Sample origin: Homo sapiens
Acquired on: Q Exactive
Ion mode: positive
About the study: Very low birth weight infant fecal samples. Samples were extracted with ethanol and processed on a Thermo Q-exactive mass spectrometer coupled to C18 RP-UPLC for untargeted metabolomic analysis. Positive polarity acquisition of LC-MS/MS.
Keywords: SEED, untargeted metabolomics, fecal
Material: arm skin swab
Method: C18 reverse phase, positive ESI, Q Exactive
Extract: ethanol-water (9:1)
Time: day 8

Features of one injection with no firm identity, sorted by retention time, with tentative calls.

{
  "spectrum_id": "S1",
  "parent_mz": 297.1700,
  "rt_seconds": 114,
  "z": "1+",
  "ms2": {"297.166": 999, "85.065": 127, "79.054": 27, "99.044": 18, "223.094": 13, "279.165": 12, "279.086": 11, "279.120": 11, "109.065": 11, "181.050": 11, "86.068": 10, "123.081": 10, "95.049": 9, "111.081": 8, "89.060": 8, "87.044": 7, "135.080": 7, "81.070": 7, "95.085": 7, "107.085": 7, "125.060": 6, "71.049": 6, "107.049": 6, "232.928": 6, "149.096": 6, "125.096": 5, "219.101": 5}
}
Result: Small ions: 123.081 C8H11O+, 107.085 C8H11+, 95.085 C7H11+, 89.060 C4H9O2+, 87.044 C4H7O2+, 81.070 C6H9+, 79.054 C6H7+. Ranked ion formulas (unconfirmed): C16H25O5+ (76% of fragment height). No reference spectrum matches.

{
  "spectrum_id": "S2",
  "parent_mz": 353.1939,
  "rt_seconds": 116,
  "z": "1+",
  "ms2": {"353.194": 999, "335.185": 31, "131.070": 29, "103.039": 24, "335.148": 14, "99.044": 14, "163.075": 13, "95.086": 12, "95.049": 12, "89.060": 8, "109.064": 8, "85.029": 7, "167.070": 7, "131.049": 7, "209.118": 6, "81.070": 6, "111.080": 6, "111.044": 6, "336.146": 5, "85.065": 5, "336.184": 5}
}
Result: Tentative composition C17H30NaO6+. This scan alone may not settle the call.
Fragment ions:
  353.194 C17H30NaO6+ (precursor)
  335.185 C17H28NaO5+ (H2O lost)
  209.118 C12H17O3+ (C5H13NaO3 lost)
  167.070 C9H11O3+ (C8H19NaO3 lost)
  163.075 C10H11O2+ (C7H19NaO4 lost)
  131.070 C6H11O3+
  131.049 C9H7O+
  111.080 C7H11O+
  111.044 C6H7O2+
  109.064 C7H9O+
  103.039 C4H7O3+
  99.044 C5H7O2+
  95.086 C7H11+
  95.049 C6H7O+
  89.060 C4H9O2+
  85.065 C5H9O+
  85.029 C4H5O2+
  81.070 C6H9+

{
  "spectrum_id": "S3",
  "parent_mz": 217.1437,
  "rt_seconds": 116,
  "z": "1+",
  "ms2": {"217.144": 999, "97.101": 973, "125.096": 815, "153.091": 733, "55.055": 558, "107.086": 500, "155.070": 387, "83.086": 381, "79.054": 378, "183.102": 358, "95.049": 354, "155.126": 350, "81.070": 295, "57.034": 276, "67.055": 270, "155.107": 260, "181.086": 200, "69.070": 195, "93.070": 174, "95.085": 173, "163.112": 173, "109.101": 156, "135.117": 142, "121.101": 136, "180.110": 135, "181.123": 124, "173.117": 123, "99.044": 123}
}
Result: Tentatively the lipid MG 8:1 (C11H20O4, [M+H]+).
Fragment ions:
  217.144 C11H21O4+ (precursor)
  183.102 C10H15O3+ (CH6O lost)
  181.123 C11H17O2+ (2 H2O lost)
  173.117 C9H17O3+ (C2H4O lost)
  163.112 C11H15O+ (3 H2O lost)
  155.107 C9H15O2+ (C2H6O2 lost)
  155.070 C8H11O3+ (C3H10O lost)
  153.091 C9H13O2+ (C2H8O2 lost)
  135.117 C10H15+ (CH6O4 lost)
  125.096 C8H13O+ (C3H8O3 lost)
  121.101 C9H13+ (C2H8O4 lost)
  109.101 C8H13+ (C3H8O4 lost)
  107.086 C8H11+ (C3H10O4 lost)
  99.044 C5H7O2+ (C6H14O2 lost)
  97.101 C7H13+ (C4H8O4 lost)
  95.085 C7H11+ (C4H10O4 lost)
  95.049 C6H7O+ (C5H14O3 lost)
  93.070 C7H9+ (C4H12O4 lost)
  83.086 C6H11+ (C5H10O4 lost)
  81.070 C6H9+ (C5H12O4 lost)
  79.054 C6H7+ (C5H14O4 lost)
  69.070 C5H9+ (C6H12O4 lost)
  67.055 C5H7+ (C6H14O4 lost)
  57.034 C3H5O+ (C8H16O3 lost)
  55.055 C4H7+ (C7H14O4 lost)

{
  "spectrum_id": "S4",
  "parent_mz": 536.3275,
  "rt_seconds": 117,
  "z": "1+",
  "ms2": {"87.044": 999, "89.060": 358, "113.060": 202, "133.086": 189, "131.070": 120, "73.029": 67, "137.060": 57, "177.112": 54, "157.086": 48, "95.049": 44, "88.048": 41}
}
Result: Ion C22H50NO13+, likely [M+NH4]+ of C22H46O13; structure open.
Fragment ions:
  177.112 C8H17O4+
  157.086 C8H13O3+
  137.060 C8H9O2+
  133.086 C6H13O3+
  131.070 C6H11O3+
  113.060 C6H9O2+
  95.049 C6H7O+
  89.060 C4H9O2+
  87.044 C4H7O2+
  73.029 C3H5O2+

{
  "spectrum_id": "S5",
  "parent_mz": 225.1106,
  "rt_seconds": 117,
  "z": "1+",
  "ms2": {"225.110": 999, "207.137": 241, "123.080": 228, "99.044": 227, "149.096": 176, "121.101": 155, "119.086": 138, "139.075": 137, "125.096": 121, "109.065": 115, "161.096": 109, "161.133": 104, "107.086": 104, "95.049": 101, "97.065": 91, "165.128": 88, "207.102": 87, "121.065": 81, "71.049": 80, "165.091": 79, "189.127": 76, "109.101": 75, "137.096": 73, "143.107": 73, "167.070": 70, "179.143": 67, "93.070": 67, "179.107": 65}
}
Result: Small ions: 121.101 C9H13+, 119.086 C9H11+, 109.101 C8H13+, 107.086 C8H11+, 93.070 C7H9+, 71.049 C4H7O+. No confident formula. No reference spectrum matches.

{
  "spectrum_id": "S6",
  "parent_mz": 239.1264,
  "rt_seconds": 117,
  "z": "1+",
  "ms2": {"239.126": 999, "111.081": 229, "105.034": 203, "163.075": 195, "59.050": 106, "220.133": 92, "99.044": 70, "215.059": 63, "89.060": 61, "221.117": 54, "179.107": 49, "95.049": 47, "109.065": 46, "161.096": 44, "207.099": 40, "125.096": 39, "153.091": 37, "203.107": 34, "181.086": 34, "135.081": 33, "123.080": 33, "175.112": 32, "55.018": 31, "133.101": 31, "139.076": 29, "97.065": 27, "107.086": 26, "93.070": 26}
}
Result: Losses from the precursor: H2O to 221.117, CH4O to 207.099, C2H4O2 to 179.107. Ranked ion formulas (unconfirmed): C13H19O4+ (85% of fragment height). Top candidate: [M+H]+ of C13H18O4. Under C13H19O4+: assigned ions: 221.117 C13H17O3+, 203.107 C13H15O2+, 181.086 C10H13O3+, 179.107 C11H15O2+, 175.112 C12H15O+, 163.075 C10H11O2+, 161.096 C11H13O+, 153.091 C9H13O2+, 139.076 C8H11O2+, 135.081 C9H11O+, 133.101 C10H13+, 125.096 C8H13O+, 123.080 C8H11O+, 111.081 C7H11O+, 109.065 C7H9O+, 107.086 C8H11+, 105.034 C7H5O+, 99.044 C5H7O2+, 97.065 C6H9O+, 95.049 C6H7O+, 93.070 C7H9+, 89.060 C4H9O2+, 59.050 C3H7O+, 55.018 C3H3O+. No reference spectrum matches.

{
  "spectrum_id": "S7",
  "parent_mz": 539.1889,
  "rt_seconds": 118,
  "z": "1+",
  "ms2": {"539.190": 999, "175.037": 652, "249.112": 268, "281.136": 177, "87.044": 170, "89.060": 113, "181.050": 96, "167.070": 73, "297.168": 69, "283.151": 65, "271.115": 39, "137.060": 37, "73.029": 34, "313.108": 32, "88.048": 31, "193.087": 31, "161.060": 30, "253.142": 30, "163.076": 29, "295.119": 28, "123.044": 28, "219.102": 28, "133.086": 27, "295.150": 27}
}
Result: Ion C27H32NaO10+, likely [M+Na]+ of C27H32O10; structure open. Another ion of the same compound would help confirm this.
Fragment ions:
  539.190 C27H32NaO10+ (precursor)
  313.108 C18H17O5+
  295.119 C15H19O6+
  283.151 C13H24NaO5+
  281.136 C13H22NaO5+
  271.115 C11H20NaO6+
  253.142 C12H22NaO4+
  249.112 C14H17O4+
  219.102 C13H15O3+
  193.087 C11H13O3+
  181.050 C9H9O4+
  175.037 C8H8NaO3+
  167.070 C9H11O3+
  163.076 C10H11O2+
  161.060 C10H9O2+
  137.060 C8H9O2+
  133.086 C6H13O3+
  123.044 C7H7O2+
  89.060 C4H9O2+
  87.044 C4H7O2+
  73.029 C3H5O2+

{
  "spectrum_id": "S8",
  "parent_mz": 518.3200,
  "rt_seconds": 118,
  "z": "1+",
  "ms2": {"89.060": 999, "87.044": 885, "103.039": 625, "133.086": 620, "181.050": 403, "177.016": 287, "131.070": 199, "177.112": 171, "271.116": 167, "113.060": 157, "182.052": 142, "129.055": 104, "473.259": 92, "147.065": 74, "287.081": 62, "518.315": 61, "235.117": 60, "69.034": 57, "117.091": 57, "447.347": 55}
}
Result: Tentative composition C22H48NO12+. This scan alone may not settle the call.
Fragment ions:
  518.315 C22H48NO12+ (precursor)
  473.259 C20H41O12+ (C2H7N lost)
  235.117 C10H19O6+
  181.050 C9H9O4+
  177.112 C8H17O4+
  147.065 C6H11O4+
  133.086 C6H13O3+
  131.070 C6H11O3+
  129.055 C6H9O3+
  117.091 C6H13O2+
  113.060 C6H9O2+
  103.039 C4H7O3+
  89.060 C4H9O2+
  87.044 C4H7O2+
  69.034 C4H5O+
Structure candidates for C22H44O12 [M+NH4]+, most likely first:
  COC(=O)CCOCCOCCOCCOCCOCCOCCOCCOCCOCCO 7%
  OCCOCCOCCOCCOCCOC=COCCOCCOCCOCCOCCO (in silico) 4%
  none of these 89%

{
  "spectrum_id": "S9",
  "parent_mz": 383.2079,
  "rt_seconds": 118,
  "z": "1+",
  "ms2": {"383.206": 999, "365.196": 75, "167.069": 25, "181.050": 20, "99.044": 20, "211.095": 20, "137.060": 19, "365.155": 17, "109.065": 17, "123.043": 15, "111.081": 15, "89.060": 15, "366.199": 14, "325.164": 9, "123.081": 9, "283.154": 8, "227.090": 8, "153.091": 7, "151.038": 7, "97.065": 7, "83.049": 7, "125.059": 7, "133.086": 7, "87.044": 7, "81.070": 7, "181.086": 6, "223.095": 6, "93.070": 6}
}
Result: Ranked ion formulas (unconfirmed): C21H27N4O3+ (82% of fragment height). Top candidate: [M+H]+ of C21H26N4O3. Under C21H27N4O3+: peaks explained: 365.196 C21H25N4O2+, 283.154 C16H19N4O+, 181.086 C10H13O3+, 153.091 C9H13O2+, 151.038 C8H7O3+, 137.060 C8H9O2+, 125.059 C7H9O2+, 123.081 C8H11O+, 111.081 C7H11O+, 109.065 C7H9O+, 99.044 C5H7O2+, 97.065 C6H9O+, 93.070 C7H9+, 87.044 C4H7O2+, 83.049 C5H7O+, 81.070 C6H9+. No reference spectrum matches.

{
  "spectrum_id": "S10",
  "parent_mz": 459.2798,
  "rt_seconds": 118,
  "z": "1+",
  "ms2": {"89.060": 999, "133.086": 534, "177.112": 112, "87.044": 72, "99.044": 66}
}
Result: Likely decaethylene glycol, OCCOCCOCCOCCOCCOCCOCCOCCOCCOCCO (C20H42O11, [M+H]+).
Fragment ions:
  177.112 C8H17O4+
  133.086 C6H13O3+
  99.044 C5H7O2+
  89.060 C4H9O2+
  87.044 C4H7O2+
Structure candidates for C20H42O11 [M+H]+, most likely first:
  decaethylene glycol, OCCOCCOCCOCCOCCOCCOCCOCCOCCOCCO 77%
  none of these 23%

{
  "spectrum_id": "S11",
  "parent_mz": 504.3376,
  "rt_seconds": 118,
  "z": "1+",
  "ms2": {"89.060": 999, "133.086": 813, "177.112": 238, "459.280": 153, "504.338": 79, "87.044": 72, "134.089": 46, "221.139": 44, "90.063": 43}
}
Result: Tentatively CCOCCOCCOCCOCCOCCOCCOCCOCCOCCOCCO (C22H46O11, [M+NH4]+).
Fragment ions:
  504.338 C22H50NO11+ (precursor)
  459.280 C20H43O11+ (C2H7N lost)
  221.139 C10H21O5+
  177.112 C8H17O4+
  133.086 C6H13O3+
  89.060 C4H9O2+
  87.044 C4H7O2+
Structure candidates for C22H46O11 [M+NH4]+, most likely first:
  CCOCCOCCOCCOCCOCCOCCOCCOCCOCCOCCO 64%
  OCCOCCOCCOCCOCCCCOCCOCCOCCOCCOCCO 3%
  none of these 33%

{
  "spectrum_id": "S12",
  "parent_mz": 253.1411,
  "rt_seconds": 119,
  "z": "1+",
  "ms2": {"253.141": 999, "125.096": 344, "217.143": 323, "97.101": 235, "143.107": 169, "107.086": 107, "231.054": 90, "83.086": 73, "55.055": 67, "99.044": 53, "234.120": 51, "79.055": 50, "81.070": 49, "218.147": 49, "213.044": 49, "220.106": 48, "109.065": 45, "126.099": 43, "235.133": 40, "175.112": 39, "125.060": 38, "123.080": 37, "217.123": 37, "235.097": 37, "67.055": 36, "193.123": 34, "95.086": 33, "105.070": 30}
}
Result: Tentative composition C12H22NaO4+. This spectrum alone may not be enough to confirm it.
Fragment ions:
  253.141 C12H22NaO4+ (precursor)
  217.143 C11H21O4+ (CHNa lost)
  193.123 C12H17O2+ (H5NaO2 lost)
  175.112 C12H15O+ (H7NaO3 lost)
  143.107 C8H15O2+ (C4H7NaO2 lost)
  125.096 C8H13O+ (C4H9NaO3 lost)
  125.060 C7H9O2+ (C5H13NaO2 lost)
  123.080 C8H11O+ (C4H11NaO3 lost)
  109.065 C7H9O+ (C5H13NaO3 lost)
  107.086 C8H11+ (C4H11NaO4 lost)
  105.070 C8H9+ (C4H13NaO4 lost)
  99.044 C5H7O2+ (C7H15NaO2 lost)
  97.101 C7H13+ (C5H9NaO4 lost)
  95.086 C7H11+ (C5H11NaO4 lost)
  83.086 C6H11+ (C6H11NaO4 lost)
  81.070 C6H9+ (C6H13NaO4 lost)
  79.055 C6H7+ (C6H15NaO4 lost)
  67.055 C5H7+ (C7H15NaO4 lost)
  55.055 C4H7+ (C8H15NaO4 lost)

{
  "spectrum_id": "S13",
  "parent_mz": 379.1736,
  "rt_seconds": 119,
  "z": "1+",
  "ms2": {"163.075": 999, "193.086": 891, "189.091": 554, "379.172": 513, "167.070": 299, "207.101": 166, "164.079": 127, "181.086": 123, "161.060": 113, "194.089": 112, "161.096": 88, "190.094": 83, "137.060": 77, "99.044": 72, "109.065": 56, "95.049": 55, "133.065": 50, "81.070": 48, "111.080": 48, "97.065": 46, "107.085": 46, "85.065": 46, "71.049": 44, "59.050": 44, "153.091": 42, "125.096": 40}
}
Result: No confident formula. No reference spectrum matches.

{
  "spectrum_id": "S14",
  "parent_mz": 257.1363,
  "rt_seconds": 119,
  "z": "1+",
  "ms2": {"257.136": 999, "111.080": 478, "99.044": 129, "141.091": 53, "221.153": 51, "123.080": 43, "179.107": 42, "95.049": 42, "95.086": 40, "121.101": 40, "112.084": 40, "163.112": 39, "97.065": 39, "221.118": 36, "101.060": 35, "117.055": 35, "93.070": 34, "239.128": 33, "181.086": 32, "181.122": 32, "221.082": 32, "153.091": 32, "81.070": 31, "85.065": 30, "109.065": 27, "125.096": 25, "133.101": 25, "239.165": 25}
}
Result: Ion C11H22NaO5+, likely [M+Na]+ of C11H22O5; structure open. Another ion of the same compound would help confirm this.
Fragment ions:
  257.136 C11H22NaO5+ (precursor)
  181.122 C11H17O2+ (H5NaO3 lost)
  179.107 C11H15O2+ (H7NaO3 lost)
  163.112 C11H15O+ (H7NaO4 lost)
  153.091 C9H13O2+ (C2H9NaO3 lost)
  141.091 C8H13O2+ (C3H9NaO3 lost)
  133.101 C10H13+ (CH9NaO5 lost)
  125.096 C8H13O+ (C3H9NaO4 lost)
  123.080 C8H11O+ (C3H11NaO4 lost)
  121.101 C9H13+ (C2H9NaO5 lost)
  117.055 C5H9O3+ (C6H13NaO2 lost)
  111.080 C7H11O+ (C4H11NaO4 lost)
  109.065 C7H9O+ (C4H13NaO4 lost)
  101.060 C5H9O2+ (C6H13NaO3 lost)
  99.044 C5H7O2+ (C6H15NaO3 lost)
  97.065 C6H9O+ (C5H13NaO4 lost)
  95.086 C7H11+ (C4H11NaO5 lost)
  95.049 C6H7O+ (C5H15NaO4 lost)
  93.070 C7H9+ (C4H13NaO5 lost)
  85.065 C5H9O+ (C6H13NaO4 lost)
  81.070 C6H9+ (C5H13NaO5 lost)

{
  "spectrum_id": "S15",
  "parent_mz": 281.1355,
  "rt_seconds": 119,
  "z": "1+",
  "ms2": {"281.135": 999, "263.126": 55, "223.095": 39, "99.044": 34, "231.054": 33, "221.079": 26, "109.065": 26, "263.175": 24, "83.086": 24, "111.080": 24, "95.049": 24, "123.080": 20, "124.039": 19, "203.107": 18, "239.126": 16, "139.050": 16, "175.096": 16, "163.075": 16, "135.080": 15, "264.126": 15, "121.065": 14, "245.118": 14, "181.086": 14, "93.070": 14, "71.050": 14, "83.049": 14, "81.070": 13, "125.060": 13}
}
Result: Ion C13H22NaO5+, likely [M+Na]+ of C13H22O5; structure open. This scan alone may not settle the call.
Fragment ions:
  281.135 C13H22NaO5+ (precursor)
  263.126 C13H20NaO4+ (H2O lost)
  239.126 C11H20NaO4+ (C2H2O lost)
  223.095 C10H16NaO4+ (C3H6O lost)
  221.079 C10H14NaO4+ (C3H8O lost)
  203.107 C13H15O2+ (H7NaO3 lost)
  181.086 C10H13O3+ (C3H9NaO2 lost)
  175.096 C8H15O4+ (C5H7NaO lost)
  163.075 C10H11O2+ (C3H11NaO3 lost)
  135.080 C9H11O+ (C4H11NaO4 lost)
  125.060 C7H9O2+ (C6H13NaO3 lost)
  123.080 C8H11O+ (C5H11NaO4 lost)
  121.065 C8H9O+ (C5H13NaO4 lost)
  111.080 C7H11O+ (C6H11NaO4 lost)
  109.065 C7H9O+ (C6H13NaO4 lost)
  99.044 C5H7O2+ (C8H15NaO3 lost)
  95.049 C6H7O+ (C7H15NaO4 lost)
  93.070 C7H9+ (C6H13NaO5 lost)
  83.086 C6H11+ (C7H11NaO5 lost)
  83.049 C5H7O+ (C8H15NaO4 lost)
  81.070 C6H9+
  71.050 C4H7O+

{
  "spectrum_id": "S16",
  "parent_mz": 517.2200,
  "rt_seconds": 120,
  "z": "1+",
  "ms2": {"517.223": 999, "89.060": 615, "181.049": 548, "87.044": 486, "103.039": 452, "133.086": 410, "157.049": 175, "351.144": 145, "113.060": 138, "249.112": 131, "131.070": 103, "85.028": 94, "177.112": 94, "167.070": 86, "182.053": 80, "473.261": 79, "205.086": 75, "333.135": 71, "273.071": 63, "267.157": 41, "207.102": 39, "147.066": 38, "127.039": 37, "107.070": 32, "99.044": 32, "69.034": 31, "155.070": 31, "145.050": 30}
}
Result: Small ions: 107.070 C4H11O3+, 103.039 C4H7O3+, 89.060 C4H9O2+, 87.044 C4H7O2+, 85.028 C4H5O2+, 69.034 C4H5O+. Often a marker: 89.060 (polyethylene glycol unit); isomers are possible. Ranked ion formulas (unconfirmed): C31H33O7+ (90% of fragment height). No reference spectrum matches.

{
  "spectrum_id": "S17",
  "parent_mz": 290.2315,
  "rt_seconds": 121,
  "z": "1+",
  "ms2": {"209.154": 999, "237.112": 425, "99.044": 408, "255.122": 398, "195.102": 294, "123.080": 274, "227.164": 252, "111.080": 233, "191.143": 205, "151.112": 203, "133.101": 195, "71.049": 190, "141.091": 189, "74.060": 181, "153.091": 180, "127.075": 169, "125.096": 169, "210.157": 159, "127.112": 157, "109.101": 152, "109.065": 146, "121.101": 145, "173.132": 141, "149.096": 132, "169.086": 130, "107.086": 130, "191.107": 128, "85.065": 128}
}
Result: Tentative composition C15H32NO4+.
Fragment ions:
  227.164 C13H23O3+ (C2H9NO lost)
  209.154 C13H21O2+ (C2H11NO2 lost)
  191.143 C13H19O+ (C2H13NO3 lost)
  173.132 C13H17+ (C2H15NO4 lost)
  153.091 C9H13O2+ (C6H19NO2 lost)
  151.112 C10H15O+ (C5H17NO3 lost)
  149.096 C10H13O+ (C5H19NO3 lost)
  141.091 C8H13O2+ (C7H19NO2 lost)
  133.101 C10H13+ (C5H19NO4 lost)
  127.112 C8H15O+ (C7H17NO3 lost)
  127.075 C7H11O2+ (C8H21NO2 lost)
  125.096 C8H13O+ (C7H19NO3 lost)
  123.080 C8H11O+ (C7H21NO3 lost)
  121.101 C9H13+ (C6H19NO4 lost)
  111.080 C7H11O+ (C8H21NO3 lost)
  109.101 C8H13+ (C7H19NO4 lost)
  109.065 C7H9O+ (C8H23NO3 lost)
  107.086 C8H11+ (C7H21NO4 lost)
  99.044 C5H7O2+ (C10H25NO2 lost)
  85.065 C5H9O+
  71.049 C4H7O+

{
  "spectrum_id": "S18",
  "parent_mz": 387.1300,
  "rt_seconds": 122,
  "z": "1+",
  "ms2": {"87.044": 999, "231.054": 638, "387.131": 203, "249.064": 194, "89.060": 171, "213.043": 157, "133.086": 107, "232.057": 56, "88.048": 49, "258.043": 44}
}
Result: Small ions: 89.060 C4H9O2+, 87.044 C4H7O2+. Often a marker: 89.060 (polyethylene glycol unit); isomers are possible. Ranked ion formulas (unconfirmed): C18H19N4O6+ (93% of fragment height). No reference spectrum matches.

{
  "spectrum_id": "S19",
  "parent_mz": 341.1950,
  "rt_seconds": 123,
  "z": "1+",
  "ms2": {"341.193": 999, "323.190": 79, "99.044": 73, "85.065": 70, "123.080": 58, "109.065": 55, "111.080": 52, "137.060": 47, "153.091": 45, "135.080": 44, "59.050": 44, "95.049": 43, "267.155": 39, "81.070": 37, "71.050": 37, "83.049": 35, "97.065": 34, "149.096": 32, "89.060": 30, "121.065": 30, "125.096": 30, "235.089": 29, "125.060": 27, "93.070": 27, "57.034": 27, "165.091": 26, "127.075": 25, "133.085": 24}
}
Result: Small ions: 93.070 C7H9+, 89.060 C4H9O2+, 81.070 C6H9+, 71.050 C4H7O+, 59.050 C3H7O+, 57.034 C3H5O+. Often a marker: 89.060 (polyethylene glycol unit); isomers are possible. No confident formula. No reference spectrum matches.
